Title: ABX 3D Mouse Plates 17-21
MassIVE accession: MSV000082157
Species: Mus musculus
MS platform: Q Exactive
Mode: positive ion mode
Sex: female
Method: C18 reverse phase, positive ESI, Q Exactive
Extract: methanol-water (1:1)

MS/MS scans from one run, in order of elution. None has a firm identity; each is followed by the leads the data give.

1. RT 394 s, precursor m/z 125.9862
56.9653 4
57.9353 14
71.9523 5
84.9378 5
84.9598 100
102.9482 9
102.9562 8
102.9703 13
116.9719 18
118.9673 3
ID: Reads as inorganic or metal-containing ion. Confidence 0.80.

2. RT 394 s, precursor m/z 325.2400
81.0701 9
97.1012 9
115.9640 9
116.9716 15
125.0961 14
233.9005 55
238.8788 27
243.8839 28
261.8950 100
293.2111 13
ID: No formula scored well. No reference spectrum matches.

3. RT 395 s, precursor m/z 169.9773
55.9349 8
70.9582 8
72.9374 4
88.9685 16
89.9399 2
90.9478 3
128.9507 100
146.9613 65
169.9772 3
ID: Reads as inorganic or metal-containing ion. Confidence 0.80.

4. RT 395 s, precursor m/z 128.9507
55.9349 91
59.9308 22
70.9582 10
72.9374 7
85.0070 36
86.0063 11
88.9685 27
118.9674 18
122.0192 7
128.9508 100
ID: Reads as inorganic or metal-containing ion. Confidence 0.80.

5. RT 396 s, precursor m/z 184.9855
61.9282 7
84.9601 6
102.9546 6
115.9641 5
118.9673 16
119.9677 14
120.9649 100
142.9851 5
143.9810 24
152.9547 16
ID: Reads as inorganic or metal-containing ion. Confidence 0.80.

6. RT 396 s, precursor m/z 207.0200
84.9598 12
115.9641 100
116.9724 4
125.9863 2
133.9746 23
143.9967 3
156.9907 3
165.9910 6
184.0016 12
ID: Reads as inorganic or metal-containing ion. Confidence 0.80.

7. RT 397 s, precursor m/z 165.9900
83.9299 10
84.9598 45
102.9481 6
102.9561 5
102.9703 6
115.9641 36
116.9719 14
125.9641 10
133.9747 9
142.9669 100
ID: Reads as inorganic or metal-containing ion. Confidence 0.80.

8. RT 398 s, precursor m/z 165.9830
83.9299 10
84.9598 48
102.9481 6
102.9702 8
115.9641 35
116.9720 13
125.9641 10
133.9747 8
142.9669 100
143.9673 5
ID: Reads as inorganic or metal-containing ion. Confidence 0.80.

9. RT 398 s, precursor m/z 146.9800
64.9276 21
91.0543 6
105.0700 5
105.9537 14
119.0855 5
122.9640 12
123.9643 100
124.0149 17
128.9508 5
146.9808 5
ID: Reads as inorganic or metal-containing ion. Confidence 0.80.

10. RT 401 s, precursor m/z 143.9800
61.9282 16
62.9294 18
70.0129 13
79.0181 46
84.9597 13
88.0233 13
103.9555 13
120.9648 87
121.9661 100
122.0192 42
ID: Reads as inorganic or metal-containing ion. Confidence 0.80.

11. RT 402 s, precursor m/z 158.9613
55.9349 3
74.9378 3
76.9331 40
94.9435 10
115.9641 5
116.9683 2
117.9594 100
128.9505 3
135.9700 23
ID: Reads as inorganic or metal-containing ion. Confidence 0.80.

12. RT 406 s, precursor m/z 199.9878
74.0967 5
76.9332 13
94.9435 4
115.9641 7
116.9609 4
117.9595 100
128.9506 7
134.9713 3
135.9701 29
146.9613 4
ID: Reads as inorganic or metal-containing ion. Confidence 0.80.

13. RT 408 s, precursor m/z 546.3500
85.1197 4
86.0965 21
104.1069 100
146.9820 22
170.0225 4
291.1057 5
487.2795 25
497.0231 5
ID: A weak lead: LPC 18:0, C26H54NO7P, [M+Na]+. Confidence 0.61.
Assigned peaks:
  487.2795 C23H45NaO7P+
  146.9820 C2H5NaO4P+
  104.1069 C5H14NO+
  86.0965 C5H12N+

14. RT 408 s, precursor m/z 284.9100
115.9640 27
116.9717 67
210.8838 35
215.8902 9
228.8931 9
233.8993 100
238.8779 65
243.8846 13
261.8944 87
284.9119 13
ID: Reads as inorganic or metal-containing ion. Confidence 0.80.

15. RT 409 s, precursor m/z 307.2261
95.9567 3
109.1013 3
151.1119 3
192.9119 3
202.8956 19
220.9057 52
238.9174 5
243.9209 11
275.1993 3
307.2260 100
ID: Best ion formula, uncertain: C19H31O3+. A better scan would help confirm this.

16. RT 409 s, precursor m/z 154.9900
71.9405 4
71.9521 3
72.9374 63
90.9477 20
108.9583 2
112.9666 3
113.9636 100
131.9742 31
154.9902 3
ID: Reads as inorganic or metal-containing ion. Confidence 0.80.

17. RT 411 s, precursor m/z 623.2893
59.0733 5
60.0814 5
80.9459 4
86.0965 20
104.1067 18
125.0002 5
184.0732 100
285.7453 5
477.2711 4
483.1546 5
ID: No formula scored well. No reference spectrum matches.

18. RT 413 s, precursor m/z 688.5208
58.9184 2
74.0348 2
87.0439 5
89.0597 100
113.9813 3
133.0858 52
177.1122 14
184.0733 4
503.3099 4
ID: C34H74NO12+; most likely C34H70O12 as [M+NH4]+. No structure assigned. Confidence 0.88.
Structure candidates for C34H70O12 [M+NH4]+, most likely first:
  CCCCCCCCCCCCOCCOCCOCCOCCOCCOCCOCCOCCOCCOCCOCCO, p=0.36
  CCCCCCCCCCC(C)OCCOCCOCCOCCOCCOCCOCCOCCOCCOCCOCCO (in silico), p=0.04
  not listed, p=0.60
Assigned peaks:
  177.1122 C8H17O4+
  133.0858 C6H13O3+
  89.0597 C4H9O2+
  87.0439 C4H7O2+

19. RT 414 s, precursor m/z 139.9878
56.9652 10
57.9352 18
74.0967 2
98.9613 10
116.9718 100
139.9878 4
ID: Reads as inorganic or metal-containing ion. Confidence 0.80.

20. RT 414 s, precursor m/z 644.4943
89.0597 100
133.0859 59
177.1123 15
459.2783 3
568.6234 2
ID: C32H70NO11+; most likely C32H66O11 as [M+NH4]+. No structure assigned. Likely class: Organooxygen compounds. Confidence 0.88.
Structure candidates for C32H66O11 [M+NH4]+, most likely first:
  CCCCCCCCCCCCOCCOCCOCCOCCOCCOCCOCCOCCOCCOCCO, p=0.37
  CC(C)CC(C)CC(CC(C)C)OCCOCCOCCOCCOCCOCCOCCOCCOCCOCCO, p=0.06
  CCCCCCCCCCC(C)OCCOCCOCCOCCOCCOCCOCCOCCOCCOCCO (in silico), p=0.04
  not listed, p=0.53
Assigned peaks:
  177.1123 C8H17O4+
  133.0859 C6H13O3+
  89.0597 C4H9O2+

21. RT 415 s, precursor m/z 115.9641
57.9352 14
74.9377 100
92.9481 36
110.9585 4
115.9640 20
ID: Reads as inorganic or metal-containing ion. Confidence 0.80.

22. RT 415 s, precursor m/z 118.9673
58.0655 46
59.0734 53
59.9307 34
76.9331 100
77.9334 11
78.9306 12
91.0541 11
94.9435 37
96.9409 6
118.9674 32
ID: Reads as inorganic or metal-containing ion. Confidence 0.80.

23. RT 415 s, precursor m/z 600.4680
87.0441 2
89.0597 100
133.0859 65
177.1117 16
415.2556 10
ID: [M+NH4]+ of C30H62O10; probably Polidocanol, CCCCCCCCCCCCOCCOCCOCCOCCOCCOCCOCCOCCOCCO or a near isomer. Likely class: Organooxygen compounds. Confidence 0.86.
Structure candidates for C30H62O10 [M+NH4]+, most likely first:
  Polidocanol, CCCCCCCCCCCCOCCOCCOCCOCCOCCOCCOCCOCCOCCO, p=0.86
  not listed, p=0.14
Assigned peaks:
  177.1117 C8H17O4+
  133.0859 C6H13O3+
  89.0597 C4H9O2+

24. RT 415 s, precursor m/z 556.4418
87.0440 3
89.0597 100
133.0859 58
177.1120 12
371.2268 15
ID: [M+NH4]+ of C28H58O9; probably Octaethylene glycol monododecyl ether, CCCCCCCCCCCCOCCOCCOCCOCCOCCOCCOCCOCCO or a near isomer. Confidence 0.75.
Structure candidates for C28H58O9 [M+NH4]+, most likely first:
  Octaethylene glycol monododecyl ether, CCCCCCCCCCCCOCCOCCOCCOCCOCCOCCOCCOCCO, p=0.75
  not listed, p=0.25
Assigned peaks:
  371.2268 C16H35O9+
  177.1120 C8H17O4+
  133.0859 C6H13O3+
  89.0597 C4H9O2+

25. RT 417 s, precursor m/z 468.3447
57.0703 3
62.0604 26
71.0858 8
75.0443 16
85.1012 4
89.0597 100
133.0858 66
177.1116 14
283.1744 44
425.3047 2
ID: A weak lead: LPE O-18:0, C23H50NO6P, [M+H]+. Confidence 0.58.
Assigned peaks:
  85.1012 C6H13+
  75.0443 C3H7O2+
  71.0858 C5H11+
  62.0604 C2H8NO+

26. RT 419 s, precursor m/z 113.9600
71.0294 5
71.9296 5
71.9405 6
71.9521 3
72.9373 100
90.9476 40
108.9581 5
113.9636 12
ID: Reads as inorganic or metal-containing ion. Confidence 0.80.

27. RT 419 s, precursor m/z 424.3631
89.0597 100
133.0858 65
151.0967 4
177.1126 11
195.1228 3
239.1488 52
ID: [M+NH4]+ of C22H46O6; probably Laureth-5, CCCCCCCCCCCCOCCOCCOCCOCCOCCO or a near isomer. Likely class: Organooxygen compounds. Confidence 0.78.
Structure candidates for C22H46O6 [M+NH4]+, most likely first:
  Laureth-5, CCCCCCCCCCCCOCCOCCOCCOCCOCCO, p=0.49
  CCCCCCCCCCC(C)OCCOCCOCCOCCOCCO, p=0.17
  CCCCCCCCCC(CC)OCCOCCOCCOCCOCCO, p=0.09
  CCCCCCCC(CCCC)OCCOCCOCCOCCOCCO, p=0.04
  not listed, p=0.21
Assigned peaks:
  239.1488 C10H23O6+

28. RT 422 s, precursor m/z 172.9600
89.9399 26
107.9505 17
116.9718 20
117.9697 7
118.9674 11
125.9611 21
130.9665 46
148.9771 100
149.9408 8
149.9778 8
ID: Reads as inorganic or metal-containing ion. Confidence 0.80.

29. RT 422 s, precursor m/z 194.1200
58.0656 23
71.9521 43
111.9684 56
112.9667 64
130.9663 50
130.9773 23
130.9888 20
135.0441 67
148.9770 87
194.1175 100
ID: C11H16NO2+; most likely C11H15NO2 as [M+H]+. No structure assigned. Some main peaks are unassigned, so the spectrum may be mixed.

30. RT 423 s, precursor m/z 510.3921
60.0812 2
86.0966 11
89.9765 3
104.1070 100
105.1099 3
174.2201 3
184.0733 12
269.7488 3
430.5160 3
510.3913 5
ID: C26H57NO6P+; most likely C26H56NO6P as [M+H]+. No structure assigned. Likely class: Glycerophospholipids. Confidence 0.97.
Assigned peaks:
  510.3913 C26H57NO6P+ (precursor)
  184.0733 C5H15NO4P+
  104.1070 C5H14NO+
  86.0966 C5H12N+

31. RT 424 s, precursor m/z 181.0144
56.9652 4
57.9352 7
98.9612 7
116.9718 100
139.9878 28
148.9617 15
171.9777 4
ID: Reads as inorganic or metal-containing ion. Confidence 0.80.

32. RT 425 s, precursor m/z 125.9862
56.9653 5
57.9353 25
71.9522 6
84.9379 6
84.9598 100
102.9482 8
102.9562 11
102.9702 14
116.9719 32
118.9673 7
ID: Reads as inorganic or metal-containing ion. Confidence 0.80.

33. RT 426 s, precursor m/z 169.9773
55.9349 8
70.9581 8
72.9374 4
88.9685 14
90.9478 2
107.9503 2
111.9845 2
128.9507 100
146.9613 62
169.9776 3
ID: Reads as inorganic or metal-containing ion. Confidence 0.80.

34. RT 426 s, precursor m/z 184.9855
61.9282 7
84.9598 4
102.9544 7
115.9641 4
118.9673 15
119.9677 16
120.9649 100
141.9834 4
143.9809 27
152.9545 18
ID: Reads as inorganic or metal-containing ion. Confidence 0.80.
